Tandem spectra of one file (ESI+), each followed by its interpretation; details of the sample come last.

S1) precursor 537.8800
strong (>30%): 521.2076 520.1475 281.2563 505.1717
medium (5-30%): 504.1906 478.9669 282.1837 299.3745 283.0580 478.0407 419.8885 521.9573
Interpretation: Reads as inorganic or metal-containing ion. This scan alone may not settle the call. (p = 0.78). tR 5073 s.

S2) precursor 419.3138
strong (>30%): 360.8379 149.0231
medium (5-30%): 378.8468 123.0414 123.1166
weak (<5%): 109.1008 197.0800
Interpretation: Tentative composition C26H43O4+. This scan alone may not settle the call. tR 4983 s.

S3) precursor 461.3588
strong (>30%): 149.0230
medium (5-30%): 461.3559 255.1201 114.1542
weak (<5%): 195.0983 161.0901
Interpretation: Ion C29H49O4+, likely [M+H]+ of C29H48O4; structure open. Likely class: Benzene and substituted derivatives. This scan alone may not settle the call. (p = 0.74). tR 5022 s.
Ranked candidates for C29H48O4 [M+H]+: 1-O-decyl 2-O-undecyl benzene-1,2-dicarboxylate, CCCCCCCCCCCOC(=O)c1ccccc1C(=O)OCCCCCCCCCC: 9%; 2-henicosoxycarbonylbenzoic acid, CCCCCCCCCCCCCCCCCCCCCOC(=O)c1ccccc1C(=O)O: 5%; none of these: 86%
Assigned peaks: 149.0230 C8H5O3+

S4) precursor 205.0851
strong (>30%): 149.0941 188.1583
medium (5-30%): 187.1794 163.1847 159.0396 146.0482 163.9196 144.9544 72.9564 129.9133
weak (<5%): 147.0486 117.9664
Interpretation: Tentative composition C12H13O3+. This scan alone may not settle the call. Some main peaks are unassigned, so the spectrum may be mixed. tR 4968 s.

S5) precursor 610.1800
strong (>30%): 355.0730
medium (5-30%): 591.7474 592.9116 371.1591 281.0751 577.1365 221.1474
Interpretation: Reads as siloxane background ion. This scan alone may not settle the call. (p = 0.93). tR 5022 s.

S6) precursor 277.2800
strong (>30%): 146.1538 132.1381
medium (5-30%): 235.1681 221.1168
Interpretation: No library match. No confident formula. tR 5050 s.

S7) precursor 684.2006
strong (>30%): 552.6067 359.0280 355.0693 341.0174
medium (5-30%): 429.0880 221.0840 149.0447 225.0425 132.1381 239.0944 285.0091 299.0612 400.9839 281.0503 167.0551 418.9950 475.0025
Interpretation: Reads as siloxane background ion. (p = 0.95). tR 4956 s.

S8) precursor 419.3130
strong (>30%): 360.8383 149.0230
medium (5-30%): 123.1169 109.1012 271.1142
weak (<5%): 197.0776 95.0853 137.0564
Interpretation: Tentative composition C26H43O4+. This scan alone may not settle the call. Some main peaks are unassigned, so the spectrum may be mixed. tR 5048 s.

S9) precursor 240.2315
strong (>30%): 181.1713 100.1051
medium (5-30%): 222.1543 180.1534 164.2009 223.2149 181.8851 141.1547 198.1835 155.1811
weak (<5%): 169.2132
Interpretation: Tentative composition C15H30NO+. This scan alone may not settle the call. Some main peaks are unassigned, so the spectrum may be mixed. tR 4962 s.

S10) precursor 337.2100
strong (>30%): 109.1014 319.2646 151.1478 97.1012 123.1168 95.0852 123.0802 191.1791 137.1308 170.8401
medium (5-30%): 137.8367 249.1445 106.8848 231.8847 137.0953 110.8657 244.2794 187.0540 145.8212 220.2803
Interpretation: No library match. No confident formula. Low-mass fragments fit 109.1014 C8H13+, 97.1012 C7H13+. tR 5031 s.

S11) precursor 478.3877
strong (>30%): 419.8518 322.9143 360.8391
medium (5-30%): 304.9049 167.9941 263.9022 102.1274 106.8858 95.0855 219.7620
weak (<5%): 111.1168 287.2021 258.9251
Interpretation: Tentative composition C29H52NO4+. This scan alone may not settle the call. Some main peaks are unassigned, so the spectrum may be mixed. tR 4972 s.

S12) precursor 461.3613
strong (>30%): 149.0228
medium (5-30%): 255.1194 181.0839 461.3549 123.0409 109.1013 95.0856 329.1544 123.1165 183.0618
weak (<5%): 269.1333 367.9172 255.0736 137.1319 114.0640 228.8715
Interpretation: [M+H]+ of C29H48O4; a weak lead is 1-O-decyl 2-O-(9-methyldecyl) benzene-1,2-dicarboxylate, CCCCCCCCCCOC(=O)c1ccccc1C(=O)OCCCCCCCCC(C)C or something close to it. Likely class: Benzene and substituted derivatives. This scan alone may not settle the call. (p = 0.51). tR 4962 s.
Ranked candidates for C29H48O4 [M+H]+: 1-O-decyl 2-O-undecyl benzene-1,2-dicarboxylate, CCCCCCCCCCCOC(=O)c1ccccc1C(=O)OCCCCCCCCCC: 22%; CCCCCCCCCCCCCCOC(=O)c1ccccc1C(=O)OC(C(C)C)C(C)C: 4%; 2-O-heptan-2-yl 1-O-tetradecyl benzene-1,2-dicarboxylate, CCCCCCCCCCCCCCOC(=O)c1ccccc1C(=O)OC(C)CCCCC: 3%; 1-O-decyl 2-O-(9-methyldecyl) benzene-1,2-dicarboxylate, CCCCCCCCCCOC(=O)c1ccccc1C(=O)OCCCCCCCCC(C)C: 3%; none of these: 68%
Assigned peaks: 149.0228 C8H5O3+; 137.1319 C10H17+; 123.1165 C9H15+; 109.1013 C8H13+; 95.0856 C7H11+

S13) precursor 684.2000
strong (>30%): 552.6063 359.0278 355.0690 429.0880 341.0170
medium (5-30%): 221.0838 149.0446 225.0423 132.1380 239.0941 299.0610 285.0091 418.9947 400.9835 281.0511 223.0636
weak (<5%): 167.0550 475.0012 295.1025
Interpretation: Reads as siloxane background ion. (p = 0.95). tR 5017 s.

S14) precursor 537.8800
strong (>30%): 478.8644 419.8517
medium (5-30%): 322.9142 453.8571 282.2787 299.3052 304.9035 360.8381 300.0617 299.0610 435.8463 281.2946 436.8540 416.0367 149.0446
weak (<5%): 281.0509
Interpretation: Reads as inorganic or metal-containing ion. (p = 0.80). tR 4992 s.

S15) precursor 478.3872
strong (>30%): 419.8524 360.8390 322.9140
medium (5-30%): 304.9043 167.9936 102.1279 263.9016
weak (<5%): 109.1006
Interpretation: Tentative composition C29H52NO4+. This scan alone may not settle the call. Some main peaks are unassigned, so the spectrum may be mixed. tR 5042 s.

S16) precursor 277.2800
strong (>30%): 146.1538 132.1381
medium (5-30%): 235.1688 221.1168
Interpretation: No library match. No confident formula. tR 4977 s.

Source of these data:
Organism or sample type: Homo sapiens
Instrument: LTQ Orbitrap Velos
Preparation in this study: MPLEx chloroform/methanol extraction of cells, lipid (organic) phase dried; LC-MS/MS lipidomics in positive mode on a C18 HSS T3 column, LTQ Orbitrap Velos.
Sample: treatment: icMERS-CoV infection; time: 24 h; method: lipidomics LC-MS/MS, HSST3 column, positive mode; material: primary lung fibroblasts
Dataset: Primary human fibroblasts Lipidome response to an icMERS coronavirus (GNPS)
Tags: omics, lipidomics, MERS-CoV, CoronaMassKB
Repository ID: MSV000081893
